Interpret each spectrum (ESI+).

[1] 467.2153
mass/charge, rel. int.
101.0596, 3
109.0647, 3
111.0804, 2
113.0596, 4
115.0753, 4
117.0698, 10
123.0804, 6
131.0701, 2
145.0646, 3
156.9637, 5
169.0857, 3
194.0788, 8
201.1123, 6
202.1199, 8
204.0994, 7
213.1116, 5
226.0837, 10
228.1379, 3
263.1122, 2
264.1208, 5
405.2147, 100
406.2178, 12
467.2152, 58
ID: Low-mass fragments fit 117.0698 C9H9+. No confident formula. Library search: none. Retention 287 s.

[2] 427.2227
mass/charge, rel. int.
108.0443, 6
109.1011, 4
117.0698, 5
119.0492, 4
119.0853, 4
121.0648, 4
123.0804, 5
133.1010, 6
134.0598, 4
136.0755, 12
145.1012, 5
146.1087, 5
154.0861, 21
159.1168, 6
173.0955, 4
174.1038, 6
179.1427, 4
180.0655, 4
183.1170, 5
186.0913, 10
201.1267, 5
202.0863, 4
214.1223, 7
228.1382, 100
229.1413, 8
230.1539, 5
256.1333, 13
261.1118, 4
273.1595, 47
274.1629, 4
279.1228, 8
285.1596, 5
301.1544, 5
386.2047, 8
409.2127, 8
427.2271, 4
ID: Assigned ions: 273.1595 C16H21N2O2+, 228.1382 C15H18NO+. C24H31N2O5+; most likely C24H30N2O5 as [M+H]+. No structure assigned. Retention 292 s.

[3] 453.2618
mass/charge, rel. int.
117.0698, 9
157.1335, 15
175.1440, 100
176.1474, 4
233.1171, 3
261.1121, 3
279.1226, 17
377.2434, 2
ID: Low-mass fragments fit 157.1335 C8H17N2O+, 117.0698 C9H9+. Candidate ion formulas, none certain: C22H38N4O4P+, score 0.12. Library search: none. Retention 294 s.

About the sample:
Source: Streptomyces sp.
Acquired on: Q Exactive
Medium: ISP-2 agar
Extract: methanol
Time: 14 days
Method: C18 reversed phase, positive mode DDA, Q Exactive
Material: culture extract
Study: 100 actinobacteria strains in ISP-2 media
